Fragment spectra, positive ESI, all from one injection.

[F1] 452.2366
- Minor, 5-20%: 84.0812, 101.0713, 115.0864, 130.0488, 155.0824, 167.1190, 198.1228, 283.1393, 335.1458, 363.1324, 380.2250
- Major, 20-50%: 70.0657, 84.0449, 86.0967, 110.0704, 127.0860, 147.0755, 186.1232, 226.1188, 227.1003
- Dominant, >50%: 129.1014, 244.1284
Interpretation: Low-mass fragments fit 115.0864 C5H11N2O+, 86.0967 C5H12N+, 84.0812 C5H10N+, 84.0449 C4H6NO+, 70.0657 C4H8N+. Commonly read as 86.0967 (leucine or isoleucine immonium), 84.0812 (lysine or pipecolate immonium), 84.0449 (glutamate or glutamine fragment), though other structures fit. tR 2.3 min.

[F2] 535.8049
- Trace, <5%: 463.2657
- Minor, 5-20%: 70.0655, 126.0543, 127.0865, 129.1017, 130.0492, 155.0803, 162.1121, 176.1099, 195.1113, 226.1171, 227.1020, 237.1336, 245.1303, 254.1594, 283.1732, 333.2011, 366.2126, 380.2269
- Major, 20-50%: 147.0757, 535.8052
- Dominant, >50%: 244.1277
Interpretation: Low-mass fragments fit 147.0757 C5H11N2O3+, 70.0655 C4H8N+. tR 2.4 min.

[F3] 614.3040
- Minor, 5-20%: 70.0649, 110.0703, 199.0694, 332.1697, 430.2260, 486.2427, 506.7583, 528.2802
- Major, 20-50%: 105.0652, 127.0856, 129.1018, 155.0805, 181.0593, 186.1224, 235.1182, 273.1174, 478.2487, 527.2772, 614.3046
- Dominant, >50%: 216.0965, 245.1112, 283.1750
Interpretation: Low-mass fragments fit 105.0652 C3H9N2O2+, 70.0649 C4H8N+. Commonly read as 70.0649 (proline immonium), though other structures fit. tR 2.4 min.

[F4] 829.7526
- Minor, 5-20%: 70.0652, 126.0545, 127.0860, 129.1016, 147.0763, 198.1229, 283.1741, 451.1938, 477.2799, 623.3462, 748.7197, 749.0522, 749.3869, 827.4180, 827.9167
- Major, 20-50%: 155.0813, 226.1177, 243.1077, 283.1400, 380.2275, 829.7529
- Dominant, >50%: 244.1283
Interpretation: Low-mass fragments fit 147.0763 C5H11N2O3+, 70.0652 C4H8N+. tR 2.8 min.

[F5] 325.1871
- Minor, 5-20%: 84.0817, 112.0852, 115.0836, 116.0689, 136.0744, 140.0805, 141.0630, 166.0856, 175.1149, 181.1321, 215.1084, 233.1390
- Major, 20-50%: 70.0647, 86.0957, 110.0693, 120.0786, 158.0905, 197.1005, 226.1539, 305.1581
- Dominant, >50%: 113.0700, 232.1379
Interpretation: Low-mass fragments fit 86.0957 C5H12N+, 84.0817 C5H10N+, 70.0647 C4H8N+. Commonly read as 86.0957 (leucine or isoleucine immonium), 84.0817 (lysine or pipecolate immonium), 70.0647 (proline immonium), though other structures fit. tR 3.0 min.

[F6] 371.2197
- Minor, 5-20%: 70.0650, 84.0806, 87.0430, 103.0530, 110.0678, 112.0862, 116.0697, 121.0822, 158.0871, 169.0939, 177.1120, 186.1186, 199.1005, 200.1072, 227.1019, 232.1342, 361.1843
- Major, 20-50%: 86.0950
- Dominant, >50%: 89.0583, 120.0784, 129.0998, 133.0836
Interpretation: Low-mass fragments fit 84.0806 C5H10N+, 70.0650 C4H8N+. tR 3.1 min.

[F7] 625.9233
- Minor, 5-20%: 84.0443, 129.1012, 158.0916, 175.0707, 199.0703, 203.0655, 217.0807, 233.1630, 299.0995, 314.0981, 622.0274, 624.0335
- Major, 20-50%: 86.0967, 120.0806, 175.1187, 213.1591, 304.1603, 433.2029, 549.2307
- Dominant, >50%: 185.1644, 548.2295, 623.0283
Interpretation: Low-mass fragments fit 120.0806 C8H10N+, 86.0967 C5H12N+, 84.0443 C4H6NO+. Commonly read as 120.0806 (phenylalanine immonium), 86.0967 (leucine or isoleucine immonium), though other structures fit. tR 3.3 min.

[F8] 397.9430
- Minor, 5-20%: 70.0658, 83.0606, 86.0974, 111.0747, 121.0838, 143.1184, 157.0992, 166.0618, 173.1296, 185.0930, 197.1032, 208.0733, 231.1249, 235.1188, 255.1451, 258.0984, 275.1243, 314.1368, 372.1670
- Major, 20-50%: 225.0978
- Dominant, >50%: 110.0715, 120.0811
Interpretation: Low-mass fragments fit 120.0811 C8H10N+, 86.0974 C5H12N+, 83.0606 C4H7N2+, 70.0658 C4H8N+. Commonly read as 120.0811 (phenylalanine immonium), 86.0974 (leucine or isoleucine immonium), 70.0658 (proline immonium), though other structures fit. tR 3.4 min.

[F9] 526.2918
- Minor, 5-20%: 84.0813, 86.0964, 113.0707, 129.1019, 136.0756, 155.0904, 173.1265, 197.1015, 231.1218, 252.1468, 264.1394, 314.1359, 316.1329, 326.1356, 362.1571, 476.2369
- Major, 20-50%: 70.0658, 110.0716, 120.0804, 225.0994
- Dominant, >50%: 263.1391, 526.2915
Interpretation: Tentative formulas, best first: C29H40N3O6+ (score 0.17, explains 89%). Low-mass fragments fit 113.0707 C5H9N2O+, 86.0964 C5H12N+, 84.0813 C5H10N+, 70.0658 C4H8N+. Commonly read as 86.0964 (leucine or isoleucine immonium), 84.0813 (lysine or pipecolate immonium), 70.0658 (proline immonium), though other structures fit. tR 3.4 min.

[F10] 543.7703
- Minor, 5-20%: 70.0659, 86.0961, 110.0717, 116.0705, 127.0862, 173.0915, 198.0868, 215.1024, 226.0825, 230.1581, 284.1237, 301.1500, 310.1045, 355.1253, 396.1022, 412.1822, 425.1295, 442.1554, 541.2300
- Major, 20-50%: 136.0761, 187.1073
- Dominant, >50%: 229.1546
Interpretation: Low-mass fragments fit 116.0705 C5H10NO2+, 86.0961 C5H12N+, 70.0659 C4H8N+. Commonly read as 70.0659 (proline immonium), though other structures fit. tR 3.5 min.

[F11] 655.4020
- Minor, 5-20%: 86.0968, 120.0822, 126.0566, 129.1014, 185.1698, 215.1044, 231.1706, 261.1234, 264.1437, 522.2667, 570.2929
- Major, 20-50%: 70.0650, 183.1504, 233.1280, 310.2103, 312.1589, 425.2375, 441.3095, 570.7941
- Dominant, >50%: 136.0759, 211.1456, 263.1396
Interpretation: Low-mass fragments fit 120.0822 C8H10N+, 86.0968 C5H12N+, 70.0650 C4H8N+. Commonly read as 70.0650 (proline immonium), though other structures fit. tR 4.1 min.

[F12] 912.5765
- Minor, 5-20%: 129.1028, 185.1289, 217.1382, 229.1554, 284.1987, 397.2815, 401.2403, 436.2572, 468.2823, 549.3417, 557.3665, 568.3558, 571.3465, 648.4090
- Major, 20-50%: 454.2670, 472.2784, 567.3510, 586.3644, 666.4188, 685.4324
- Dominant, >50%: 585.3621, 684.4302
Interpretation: Not annotated. tR 4.3 min.

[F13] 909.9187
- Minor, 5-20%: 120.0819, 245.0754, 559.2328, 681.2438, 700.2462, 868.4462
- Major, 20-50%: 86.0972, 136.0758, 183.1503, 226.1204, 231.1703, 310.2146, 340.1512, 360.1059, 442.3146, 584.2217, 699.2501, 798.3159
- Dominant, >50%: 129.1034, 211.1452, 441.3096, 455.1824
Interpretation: Low-mass fragments fit 129.1034 C6H13N2O+, 120.0819 C8H10N+, 86.0972 C5H12N+. Commonly read as 120.0819 (phenylalanine immonium), 86.0972 (leucine or isoleucine immonium), though other structures fit. tR 4.4 min.

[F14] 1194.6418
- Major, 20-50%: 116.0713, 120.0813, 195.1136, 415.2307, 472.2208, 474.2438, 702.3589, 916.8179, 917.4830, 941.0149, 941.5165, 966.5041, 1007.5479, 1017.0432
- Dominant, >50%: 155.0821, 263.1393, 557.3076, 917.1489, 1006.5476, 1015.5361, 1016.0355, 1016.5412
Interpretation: Low-mass fragments fit 120.0813 C8H10N+, 116.0713 C5H10NO2+. Commonly read as 120.0813 (phenylalanine immonium), though other structures fit. tR 4.6 min.

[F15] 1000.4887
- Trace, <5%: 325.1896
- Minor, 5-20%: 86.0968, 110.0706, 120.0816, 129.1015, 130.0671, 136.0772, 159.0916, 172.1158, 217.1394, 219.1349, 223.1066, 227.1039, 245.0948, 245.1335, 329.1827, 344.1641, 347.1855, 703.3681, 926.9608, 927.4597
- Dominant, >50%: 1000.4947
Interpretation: Low-mass fragments fit 159.0916 C10H11N2+, 136.0772 C8H10NO+, 120.0816 C8H10N+, 86.0968 C5H12N+. Commonly read as 159.0916 (tryptophan immonium), 136.0772 (tyrosine immonium), 120.0816 (phenylalanine immonium), though other structures fit. tR 5.3 min.

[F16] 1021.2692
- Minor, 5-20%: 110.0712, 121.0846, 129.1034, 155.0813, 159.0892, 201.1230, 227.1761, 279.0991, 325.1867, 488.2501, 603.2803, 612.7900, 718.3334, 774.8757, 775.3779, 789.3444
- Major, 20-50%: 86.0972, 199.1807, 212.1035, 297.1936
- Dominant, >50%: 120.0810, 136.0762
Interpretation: Low-mass fragments fit 129.1034 C6H13N2O+, 120.0810 C8H10N+, 86.0972 C5H12N+. Commonly read as 120.0810 (phenylalanine immonium), 86.0972 (leucine or isoleucine immonium), though other structures fit. tR 5.7 min.

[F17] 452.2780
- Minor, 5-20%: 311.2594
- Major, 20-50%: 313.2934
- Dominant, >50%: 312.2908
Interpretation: Peaks explained: 312.2908 C19H38NO2+, 311.2594 C19H35O3+. Likely the lipid LPE 16:1 (C21H42NO7P, [M+H]+). tR 6.1 min.

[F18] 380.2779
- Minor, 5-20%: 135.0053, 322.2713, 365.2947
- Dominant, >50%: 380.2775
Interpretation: Tentative composition C20H39NNaO4+. tR 6.1 min.
Ranked candidates for C20H39NO4 [M+Na]+: 0.23 2-(hexadecylamino)butanedioic acid, CCCCCCCCCCCCCCCCNC(CC(=O)O)C(=O)O | 0.05 2-(pentadecylamino)pentanedioic acid, CCCCCCCCCCCCCCCNC(CCC(=O)O)C(=O)O | 0.72 other

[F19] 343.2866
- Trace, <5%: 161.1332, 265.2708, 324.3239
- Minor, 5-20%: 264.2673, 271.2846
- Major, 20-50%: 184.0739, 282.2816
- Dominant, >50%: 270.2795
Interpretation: Tentative formulas, best first: C21H35N4+ (score 0.20, explains 52%). tR 6.5 min.

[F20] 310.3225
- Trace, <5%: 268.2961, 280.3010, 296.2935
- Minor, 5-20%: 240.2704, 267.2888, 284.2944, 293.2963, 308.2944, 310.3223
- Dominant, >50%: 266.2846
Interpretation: Tentative formulas, best first: C19H40N3+ (score 0.90, explains 57%). The first would be C19H39N3 as [M+H]+. Assuming C19H40N3+: fragments: 293.2963 C19H37N2+, 266.2846 C18H36N+, 240.2704 C16H34N+. Mass differences fit NH3 to 293.2963. tR 6.7 min.

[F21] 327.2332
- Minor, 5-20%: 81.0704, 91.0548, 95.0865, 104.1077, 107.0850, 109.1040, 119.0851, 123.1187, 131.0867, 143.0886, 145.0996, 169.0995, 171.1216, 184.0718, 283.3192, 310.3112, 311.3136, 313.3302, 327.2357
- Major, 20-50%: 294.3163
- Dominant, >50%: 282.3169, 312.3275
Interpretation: Low-mass fragments fit 131.0867 C10H11+, 104.1077 C5H14NO+, 95.0865 C7H11+, 91.0548 C7H7+, 81.0704 C6H9+. tR 6.8 min.

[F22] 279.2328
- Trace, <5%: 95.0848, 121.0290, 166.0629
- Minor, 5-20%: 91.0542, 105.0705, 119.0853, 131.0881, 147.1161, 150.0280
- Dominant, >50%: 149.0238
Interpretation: Tentative composition C18H31O2+. The call may need more than this one scan. Much of the strong signal is not assigned to this ion. tR 7.0 min.

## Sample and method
Organism or sample type: Homo sapiens
Mass spectrometer: maXis
Material: saliva
Extract: methanol
Time: time point 3
Project: SEED - Saliva Metabolomics
Tags: SEED, Saliva
